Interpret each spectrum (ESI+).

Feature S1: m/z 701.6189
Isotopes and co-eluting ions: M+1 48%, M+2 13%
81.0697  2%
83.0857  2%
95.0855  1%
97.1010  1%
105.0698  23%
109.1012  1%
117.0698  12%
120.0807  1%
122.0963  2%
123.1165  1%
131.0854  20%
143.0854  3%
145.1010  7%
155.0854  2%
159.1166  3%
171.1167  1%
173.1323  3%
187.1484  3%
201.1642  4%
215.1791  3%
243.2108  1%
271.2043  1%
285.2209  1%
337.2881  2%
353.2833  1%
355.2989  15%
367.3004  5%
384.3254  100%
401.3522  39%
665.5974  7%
[M+H]+ of C44H80N2O4; a weak lead is CCCCCCC(O)CCCCCCCCCCC(=O)NCc1cccc(CNC(=O)CCCCCCCCCCC(O)CCCCCC)c1 or something close to it. Class: Fatty Acyls. RT 1117 s.
Peaks:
665.5974 C44H77N2O2+ (2 H2O lost)
401.3522 C26H45N2O+
384.3254 C26H42NO+
367.3004 C26H39O+
355.2989 C25H39O+
145.1010 C11H13+
131.0854 C10H11+
117.0698 C9H9+
105.0698 C8H9+
Possible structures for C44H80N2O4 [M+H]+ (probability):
CCCCCCC(O)CCCCCCCCCCC(=O)NCc1cccc(CNC(=O)CCCCCCCCCCC(O)CCCCCC)c1 (0.54)
not listed (0.46)

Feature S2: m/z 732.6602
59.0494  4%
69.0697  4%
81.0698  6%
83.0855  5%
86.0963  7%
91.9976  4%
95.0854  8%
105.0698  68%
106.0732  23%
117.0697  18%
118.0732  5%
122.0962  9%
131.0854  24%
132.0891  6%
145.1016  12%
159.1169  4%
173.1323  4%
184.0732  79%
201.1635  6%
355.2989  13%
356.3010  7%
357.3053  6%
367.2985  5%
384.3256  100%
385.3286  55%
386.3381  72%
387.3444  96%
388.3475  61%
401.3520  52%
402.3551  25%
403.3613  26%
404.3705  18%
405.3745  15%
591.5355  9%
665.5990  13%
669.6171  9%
Small ions: 145.1016 C11H13+, 131.0854 C10H11+, 122.0962 C8H12N+, 117.0697 C9H9+, 105.0698 C8H9+, 95.0854 C7H11+, 86.0963 C5H12N+, 81.0698 C6H9+. The spectrum may be mixed. RT 1130 s.

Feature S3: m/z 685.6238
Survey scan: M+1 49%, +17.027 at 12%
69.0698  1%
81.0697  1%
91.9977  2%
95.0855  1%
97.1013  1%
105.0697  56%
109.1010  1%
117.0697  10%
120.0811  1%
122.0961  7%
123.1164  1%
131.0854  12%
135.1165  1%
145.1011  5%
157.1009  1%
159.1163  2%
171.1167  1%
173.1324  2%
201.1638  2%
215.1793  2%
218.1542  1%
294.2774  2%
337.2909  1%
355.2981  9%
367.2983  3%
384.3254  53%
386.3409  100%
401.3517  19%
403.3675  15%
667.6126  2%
Ion formula probably C44H81N2O3+. RT 1136 s.
Peaks:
403.3675 C26H47N2O+
401.3517 C26H45N2O+
386.3409 C26H44NO+
384.3254 C26H42NO+
355.2981 C25H39O+
145.1011 C11H13+
131.0854 C10H11+
122.0961 C8H12N+
117.0697 C9H9+
105.0697 C8H9+
Possible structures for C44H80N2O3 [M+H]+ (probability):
CCCCCCCCCCCCCCCCCC(=O)NCc1cccc(CNC(=O)CCCCCCCCCCC(O)CCCCCC)c1 (0.15)
CCCCCCCCCCCCCCCCCC(=O)NCc1ccc(CNC(=O)CCCCCCCCCCC(O)CCCCCC)cc1 (in silico) (0.04)
not listed (0.81)

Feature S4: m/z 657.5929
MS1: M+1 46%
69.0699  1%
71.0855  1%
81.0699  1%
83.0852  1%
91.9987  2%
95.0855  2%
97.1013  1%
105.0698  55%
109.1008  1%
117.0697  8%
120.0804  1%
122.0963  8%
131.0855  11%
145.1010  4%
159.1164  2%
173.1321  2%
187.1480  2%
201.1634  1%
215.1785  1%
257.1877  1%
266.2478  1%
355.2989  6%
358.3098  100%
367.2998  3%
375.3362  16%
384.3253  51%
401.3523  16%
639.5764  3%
Ion formula probably C42H77N2O3+. RT 1150 s.
Peaks:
401.3523 C26H45N2O+
384.3253 C26H42NO+
375.3362 C24H43N2O+
358.3098 C24H40NO+
355.2989 C25H39O+
145.1010 C11H13+
131.0855 C10H11+
122.0963 C8H12N+
117.0697 C9H9+
105.0698 C8H9+

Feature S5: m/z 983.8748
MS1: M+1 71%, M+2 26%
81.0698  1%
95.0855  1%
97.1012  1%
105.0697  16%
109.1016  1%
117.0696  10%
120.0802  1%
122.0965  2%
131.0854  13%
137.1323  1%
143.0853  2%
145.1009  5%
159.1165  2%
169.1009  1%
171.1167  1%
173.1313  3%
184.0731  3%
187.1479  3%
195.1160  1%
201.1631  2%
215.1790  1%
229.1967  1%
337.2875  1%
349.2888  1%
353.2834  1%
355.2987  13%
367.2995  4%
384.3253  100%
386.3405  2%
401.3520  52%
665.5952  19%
Small ions: 131.0854 C10H11+, 117.0696 C9H9+, 105.0697 C8H9+. RT 1159 s.

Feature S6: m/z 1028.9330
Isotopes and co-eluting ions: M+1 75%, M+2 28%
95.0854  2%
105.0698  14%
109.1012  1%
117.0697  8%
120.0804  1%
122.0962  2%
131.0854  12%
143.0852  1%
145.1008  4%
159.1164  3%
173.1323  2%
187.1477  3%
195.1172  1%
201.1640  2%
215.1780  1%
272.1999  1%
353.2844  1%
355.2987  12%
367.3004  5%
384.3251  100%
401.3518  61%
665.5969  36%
Small ions: 131.0854 C10H11+, 117.0697 C9H9+, 105.0698 C8H9+. RT 1170 s.

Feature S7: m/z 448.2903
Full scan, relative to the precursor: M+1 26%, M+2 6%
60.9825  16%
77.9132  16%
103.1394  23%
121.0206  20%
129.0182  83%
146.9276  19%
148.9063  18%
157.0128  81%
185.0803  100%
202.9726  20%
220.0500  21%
Ion formula probably C22H42NO8+. RT 1179 s.
Peaks:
185.0803 C9H13O4+
157.0128 C6H5O5+
129.0182 C5H5O4+
Possible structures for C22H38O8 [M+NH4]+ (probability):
2-(2-hexadecanoyloxy-2-oxoethyl)-2-hydroxybutanedioic acid, CCCCCCCCCCCCCCCC(=O)OC(=O)CC(O)(CC(=O)O)C(=O)O (0.17)
2-(2-acetyloxy-2-oxoethyl)-2-tetradecoxybutanedioic acid, CCCCCCCCCCCCCCOC(CC(=O)O)(CC(=O)OC(C)=O)C(=O)O (0.06)
2-hexadecanoyloxypropane-1,2,3-tricarboxylic acid, CCCCCCCCCCCCCCCC(=O)OC(CC(=O)O)(CC(=O)O)C(=O)O (0.04)
2-acetyloxy-2-(2-oxo-2-tetradecoxyethyl)butanedioic acid, CCCCCCCCCCCCCCOC(=O)CC(CC(=O)O)(OC(C)=O)C(=O)O (0.04)
not listed (0.69)

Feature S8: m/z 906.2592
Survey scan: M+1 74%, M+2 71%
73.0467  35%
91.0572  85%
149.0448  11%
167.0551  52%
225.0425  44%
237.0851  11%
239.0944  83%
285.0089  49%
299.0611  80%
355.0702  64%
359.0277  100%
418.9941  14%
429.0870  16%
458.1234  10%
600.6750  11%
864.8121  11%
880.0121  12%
Reads as siloxane background ion. RT 1184 s.

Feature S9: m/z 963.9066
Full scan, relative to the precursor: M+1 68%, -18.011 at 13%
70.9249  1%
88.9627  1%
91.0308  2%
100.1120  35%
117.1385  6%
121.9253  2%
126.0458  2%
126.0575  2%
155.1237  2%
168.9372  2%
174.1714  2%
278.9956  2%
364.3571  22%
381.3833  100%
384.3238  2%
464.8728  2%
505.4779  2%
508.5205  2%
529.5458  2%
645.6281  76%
Small ions: 117.1385 C6H17N2+, 100.1120 C6H14N+. RT 1188 s.

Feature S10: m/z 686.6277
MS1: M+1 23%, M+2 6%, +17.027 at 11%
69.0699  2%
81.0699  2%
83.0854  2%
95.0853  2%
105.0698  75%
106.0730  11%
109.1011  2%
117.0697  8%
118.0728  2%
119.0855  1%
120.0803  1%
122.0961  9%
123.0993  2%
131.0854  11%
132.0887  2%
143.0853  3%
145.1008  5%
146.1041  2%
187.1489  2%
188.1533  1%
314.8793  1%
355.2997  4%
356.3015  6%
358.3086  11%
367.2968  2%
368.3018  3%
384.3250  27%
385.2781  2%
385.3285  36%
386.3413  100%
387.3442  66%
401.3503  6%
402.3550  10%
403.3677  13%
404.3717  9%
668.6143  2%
Likely formula C44H80N2O3 ([M+H]+, ion C44H81N2O3+). Class: Fatty Acyls. The selected precursor is its M+1 isotope peak. RT 1191 s.

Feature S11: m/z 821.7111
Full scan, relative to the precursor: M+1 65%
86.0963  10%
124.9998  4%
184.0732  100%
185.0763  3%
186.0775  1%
Ion formula probably C46H98N2O7P+. RT 1202 s.
Peaks:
184.0732 C5H15NO4P+
86.0963 C5H12N+

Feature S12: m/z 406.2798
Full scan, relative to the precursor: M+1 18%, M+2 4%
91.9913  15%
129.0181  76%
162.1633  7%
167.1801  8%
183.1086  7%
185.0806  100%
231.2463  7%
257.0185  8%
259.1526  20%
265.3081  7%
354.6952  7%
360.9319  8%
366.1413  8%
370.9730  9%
Ion formula probably C20H40NO7+. The call may need more than this one scan. RT 1204 s.
Peaks:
259.1526 C13H23O5+ (C7H17NO2 lost)
185.0806 C9H13O4+
167.1801 C12H23+
129.0181 C5H5O4+
Possible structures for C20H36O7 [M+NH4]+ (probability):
CCCCCCOC(=O)C(O)(CC(=O)OCCCC)CC(=O)OCCCC (0.13)
CCCCCCOC(=O)CC(O)(CC(=O)OCCCC)C(=O)OCCCC (in silico) (0.07)
not listed (0.80)

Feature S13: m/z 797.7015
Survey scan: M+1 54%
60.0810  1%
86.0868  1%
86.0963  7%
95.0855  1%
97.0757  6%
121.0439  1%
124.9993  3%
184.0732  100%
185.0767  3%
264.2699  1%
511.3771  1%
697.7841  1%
Small ions: 97.0757 C5H9N2+, 86.0963 C5H12N+. RT 1208 s.

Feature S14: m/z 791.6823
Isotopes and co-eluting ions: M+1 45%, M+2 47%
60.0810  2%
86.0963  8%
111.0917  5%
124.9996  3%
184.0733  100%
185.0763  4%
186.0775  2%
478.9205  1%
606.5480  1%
Small ions: 111.0917 C6H11N2+, 86.0963 C5H12N+. RT 1208 s.

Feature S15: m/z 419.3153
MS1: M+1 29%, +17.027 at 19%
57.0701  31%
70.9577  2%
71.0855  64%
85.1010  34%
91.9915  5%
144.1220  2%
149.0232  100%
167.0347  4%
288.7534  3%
Tentative formulas, best first: C26H43O4+ (score 0.89, explains 77%). Under C26H43O4+: fragment formulas: 167.0347 C8H7O4+, 149.0232 C8H5O3+, 85.1010 C6H13+, 71.0855 C5H11+, 57.0701 C4H9+. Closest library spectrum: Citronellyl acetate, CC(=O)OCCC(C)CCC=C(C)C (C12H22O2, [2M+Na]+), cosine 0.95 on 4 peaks; too weak to name it. RT 1215 s.

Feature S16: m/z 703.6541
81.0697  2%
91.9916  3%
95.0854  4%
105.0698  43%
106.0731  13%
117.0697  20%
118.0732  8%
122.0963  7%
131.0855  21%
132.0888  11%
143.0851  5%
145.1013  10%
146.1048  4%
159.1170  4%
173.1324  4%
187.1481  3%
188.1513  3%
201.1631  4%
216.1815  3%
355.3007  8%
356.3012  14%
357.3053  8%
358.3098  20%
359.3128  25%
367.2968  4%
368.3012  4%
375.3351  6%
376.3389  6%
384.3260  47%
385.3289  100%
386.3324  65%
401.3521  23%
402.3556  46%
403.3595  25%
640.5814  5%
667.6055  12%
Small ions: 145.1013 C11H13+, 131.0855 C10H11+, 122.0963 C8H12N+, 117.0697 C9H9+, 105.0698 C8H9+. The spectrum may be mixed. RT 1226 s.

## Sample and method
Source: Homo sapiens
Acquired on: Thermo Q Exactive Orbitrap
Preparation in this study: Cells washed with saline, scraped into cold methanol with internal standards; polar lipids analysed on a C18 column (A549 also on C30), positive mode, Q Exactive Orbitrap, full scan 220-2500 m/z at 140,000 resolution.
Time: 24 hours
Method: reversed phase C30, positive mode
Material: lung cancer cells
Strain: A549
Genotype: wild type
Data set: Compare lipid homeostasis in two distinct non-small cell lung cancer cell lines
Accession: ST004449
